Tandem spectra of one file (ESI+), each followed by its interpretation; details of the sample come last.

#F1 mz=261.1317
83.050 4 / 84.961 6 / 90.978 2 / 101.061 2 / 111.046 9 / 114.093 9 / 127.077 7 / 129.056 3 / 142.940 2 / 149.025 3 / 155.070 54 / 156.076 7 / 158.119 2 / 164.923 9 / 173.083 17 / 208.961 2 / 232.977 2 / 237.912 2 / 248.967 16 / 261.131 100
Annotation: Likely magnesium adduct ion: MgC12H19N3O2+. It comes off at 22 s.

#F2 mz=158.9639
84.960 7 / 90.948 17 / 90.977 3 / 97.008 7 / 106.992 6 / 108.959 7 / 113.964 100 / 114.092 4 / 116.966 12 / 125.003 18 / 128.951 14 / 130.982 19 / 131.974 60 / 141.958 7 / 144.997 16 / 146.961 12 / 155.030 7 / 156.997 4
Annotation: Reads as inorganic or metal-containing ion. It comes off at 22 s.

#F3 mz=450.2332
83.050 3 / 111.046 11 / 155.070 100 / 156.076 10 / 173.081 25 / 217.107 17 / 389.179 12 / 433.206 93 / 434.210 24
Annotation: Likely 1,4,7,14,17,20-hexaoxacyclohexacosane-8,13,21,26-tetrone, O=C1CCCCC(=O)OCCOCCOC(=O)CCCCC(=O)OCCOCCO1 (C20H32O10, [M+NH4]+). Likely class: Carboxylic acids and derivatives. It comes off at 23 s.
Candidates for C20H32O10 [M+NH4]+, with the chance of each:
1,4,7,14,17,20-hexaoxacyclohexacosane-8,13,21,26-tetrone, O=C1CCCCC(=O)OCCOCCOC(=O)CCCCC(=O)OCCOCCO1, p=0.74
other, p=0.26
Annotated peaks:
155.070 C8H11O3+
173.081 C8H13O4+
217.107 C10H17O5+
433.206 C20H33O10+ (loss of NH3)

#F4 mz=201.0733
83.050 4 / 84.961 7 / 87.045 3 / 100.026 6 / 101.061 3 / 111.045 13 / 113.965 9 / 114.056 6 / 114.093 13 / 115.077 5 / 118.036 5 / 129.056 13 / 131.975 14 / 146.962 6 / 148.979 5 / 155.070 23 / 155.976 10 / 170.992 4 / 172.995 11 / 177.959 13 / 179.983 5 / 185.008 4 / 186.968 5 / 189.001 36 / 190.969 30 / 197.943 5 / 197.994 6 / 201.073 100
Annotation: Best ion formula, uncertain: C7H14NaO5+. This spectrum alone may not be enough to confirm it. It comes off at 23 s.

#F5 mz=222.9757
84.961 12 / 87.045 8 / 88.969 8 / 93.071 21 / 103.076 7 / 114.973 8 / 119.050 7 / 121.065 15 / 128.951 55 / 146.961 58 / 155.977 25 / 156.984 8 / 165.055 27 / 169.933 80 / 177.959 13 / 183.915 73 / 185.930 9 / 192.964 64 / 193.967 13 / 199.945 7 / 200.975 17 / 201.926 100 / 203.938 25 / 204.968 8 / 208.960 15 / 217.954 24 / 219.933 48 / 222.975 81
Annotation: Reads as inorganic or metal-containing ion. It comes off at 23 s.

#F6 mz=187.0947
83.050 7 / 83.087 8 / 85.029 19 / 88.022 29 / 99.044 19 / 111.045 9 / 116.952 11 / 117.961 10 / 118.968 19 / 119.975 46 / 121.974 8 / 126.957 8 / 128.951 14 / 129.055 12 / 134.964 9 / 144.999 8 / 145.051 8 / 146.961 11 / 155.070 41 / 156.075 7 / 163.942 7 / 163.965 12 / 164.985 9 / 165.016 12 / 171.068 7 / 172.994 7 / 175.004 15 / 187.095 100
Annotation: Losses from the precursor: CH4O to 155.070. Low-mass fragments fit 111.045 C6H7O2+. It comes off at 23 s.

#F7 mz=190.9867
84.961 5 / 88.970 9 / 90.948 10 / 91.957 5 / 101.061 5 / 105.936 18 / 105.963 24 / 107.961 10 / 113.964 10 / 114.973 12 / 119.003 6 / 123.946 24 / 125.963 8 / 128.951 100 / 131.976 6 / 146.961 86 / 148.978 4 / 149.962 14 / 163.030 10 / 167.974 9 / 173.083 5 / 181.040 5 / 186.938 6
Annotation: Reads as inorganic or metal-containing ion. It comes off at 24 s.

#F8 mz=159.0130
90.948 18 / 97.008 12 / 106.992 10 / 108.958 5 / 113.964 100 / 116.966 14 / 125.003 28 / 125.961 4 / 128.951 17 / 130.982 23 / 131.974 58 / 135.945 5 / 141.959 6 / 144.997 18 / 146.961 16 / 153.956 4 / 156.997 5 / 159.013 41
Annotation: Reads as inorganic or metal-containing ion. It comes off at 24 s.

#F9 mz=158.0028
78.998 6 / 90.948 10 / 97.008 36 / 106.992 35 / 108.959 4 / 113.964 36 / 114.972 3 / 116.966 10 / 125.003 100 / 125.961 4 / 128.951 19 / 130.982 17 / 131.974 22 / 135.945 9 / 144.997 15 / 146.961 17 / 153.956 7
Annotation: Reads as inorganic or metal-containing ion. It comes off at 25 s.

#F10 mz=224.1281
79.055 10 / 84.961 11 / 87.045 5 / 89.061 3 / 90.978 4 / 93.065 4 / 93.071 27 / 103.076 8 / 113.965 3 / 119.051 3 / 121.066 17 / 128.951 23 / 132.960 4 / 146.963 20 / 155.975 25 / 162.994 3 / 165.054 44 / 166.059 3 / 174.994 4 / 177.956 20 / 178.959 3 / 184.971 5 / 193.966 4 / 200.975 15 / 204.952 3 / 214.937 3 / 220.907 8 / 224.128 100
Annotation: Composition C12H18NO3+; not identified further. This scan alone may not settle the call. It comes off at 26 s.

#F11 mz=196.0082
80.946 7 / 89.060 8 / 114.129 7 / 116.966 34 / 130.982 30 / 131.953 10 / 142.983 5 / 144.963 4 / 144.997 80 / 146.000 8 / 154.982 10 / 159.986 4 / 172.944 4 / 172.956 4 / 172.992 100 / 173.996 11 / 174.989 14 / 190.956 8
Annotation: Reads as inorganic or metal-containing ion. It comes off at 27 s.

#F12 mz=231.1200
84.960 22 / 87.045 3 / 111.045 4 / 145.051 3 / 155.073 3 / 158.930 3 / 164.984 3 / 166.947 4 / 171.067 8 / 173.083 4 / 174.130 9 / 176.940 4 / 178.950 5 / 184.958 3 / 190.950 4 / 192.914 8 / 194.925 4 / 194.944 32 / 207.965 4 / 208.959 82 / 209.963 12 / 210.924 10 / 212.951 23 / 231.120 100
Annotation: Best ion formula, uncertain: C9H20NaO5+. This scan alone may not settle the call. Much of the strong signal is not assigned to this ion. It comes off at 28 s.

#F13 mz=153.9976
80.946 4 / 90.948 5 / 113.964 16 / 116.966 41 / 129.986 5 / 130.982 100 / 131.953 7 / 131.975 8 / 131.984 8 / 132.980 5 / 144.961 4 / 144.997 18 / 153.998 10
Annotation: Reads as inorganic or metal-containing ion. It comes off at 29 s.

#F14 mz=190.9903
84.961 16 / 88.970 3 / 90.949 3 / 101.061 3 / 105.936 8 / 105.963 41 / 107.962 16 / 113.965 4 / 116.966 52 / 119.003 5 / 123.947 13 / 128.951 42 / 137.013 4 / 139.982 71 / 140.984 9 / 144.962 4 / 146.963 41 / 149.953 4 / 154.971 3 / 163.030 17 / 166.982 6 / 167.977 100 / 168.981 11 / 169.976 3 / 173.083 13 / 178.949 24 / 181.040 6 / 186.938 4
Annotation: Reads as inorganic or metal-containing ion. It comes off at 35 s.

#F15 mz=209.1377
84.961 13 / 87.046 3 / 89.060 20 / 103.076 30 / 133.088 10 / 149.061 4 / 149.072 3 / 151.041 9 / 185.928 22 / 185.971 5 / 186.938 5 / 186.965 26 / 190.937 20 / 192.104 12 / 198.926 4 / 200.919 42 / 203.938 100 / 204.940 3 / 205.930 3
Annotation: Composition C9H21O5+; not identified further. Much of the strong signal is not assigned to this ion. It comes off at 35 s.

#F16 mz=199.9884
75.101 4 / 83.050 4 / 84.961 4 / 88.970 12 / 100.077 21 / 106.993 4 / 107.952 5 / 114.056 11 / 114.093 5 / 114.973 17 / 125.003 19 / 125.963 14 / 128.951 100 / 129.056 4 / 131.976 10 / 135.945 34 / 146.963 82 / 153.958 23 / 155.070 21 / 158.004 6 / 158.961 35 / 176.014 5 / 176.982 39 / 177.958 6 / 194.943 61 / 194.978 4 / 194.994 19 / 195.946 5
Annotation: Reads as inorganic or metal-containing ion. This scan alone may not settle the call. It comes off at 37 s.

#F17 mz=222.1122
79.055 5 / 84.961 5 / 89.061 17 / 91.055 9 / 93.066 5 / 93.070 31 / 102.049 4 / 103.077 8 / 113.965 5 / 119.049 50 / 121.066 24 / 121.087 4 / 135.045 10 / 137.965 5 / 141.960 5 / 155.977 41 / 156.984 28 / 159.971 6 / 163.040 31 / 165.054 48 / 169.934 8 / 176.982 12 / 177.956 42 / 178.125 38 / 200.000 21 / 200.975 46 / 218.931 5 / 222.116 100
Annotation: Losses from the precursor: C3H9N to 163.040, C5H7NO3 to 93.070. Low-mass fragments fit 121.087 C5H13O3+, 103.077 C5H11O2+, 93.070 C7H9+, 91.055 C7H7+, 89.061 C4H9O2+, 79.055 C6H7+. Commonly read as 91.055 (benzyl or tropylium), 89.061 (polyethylene glycol unit), though other structures fit. It comes off at 38 s.

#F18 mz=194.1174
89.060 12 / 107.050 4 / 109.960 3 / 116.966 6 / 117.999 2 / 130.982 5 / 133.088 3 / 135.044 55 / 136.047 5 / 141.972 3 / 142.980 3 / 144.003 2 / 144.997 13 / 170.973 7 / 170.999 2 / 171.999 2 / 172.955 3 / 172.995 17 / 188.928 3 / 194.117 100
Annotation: Best ion formula, uncertain: C11H16NO2+. It comes off at 38 s.
Annotated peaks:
107.050 C7H7O+ (loss of C4H9NO)
135.044 C8H7O2+ (loss of C3H9N)
194.117 C11H16NO2+ precursor

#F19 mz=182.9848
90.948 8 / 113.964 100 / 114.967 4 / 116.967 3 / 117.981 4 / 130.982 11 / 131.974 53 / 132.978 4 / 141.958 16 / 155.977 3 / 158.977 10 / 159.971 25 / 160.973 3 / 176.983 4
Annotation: Reads as inorganic or metal-containing ion. It comes off at 41 s.

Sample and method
Acquired on: Q Exactive
Preparation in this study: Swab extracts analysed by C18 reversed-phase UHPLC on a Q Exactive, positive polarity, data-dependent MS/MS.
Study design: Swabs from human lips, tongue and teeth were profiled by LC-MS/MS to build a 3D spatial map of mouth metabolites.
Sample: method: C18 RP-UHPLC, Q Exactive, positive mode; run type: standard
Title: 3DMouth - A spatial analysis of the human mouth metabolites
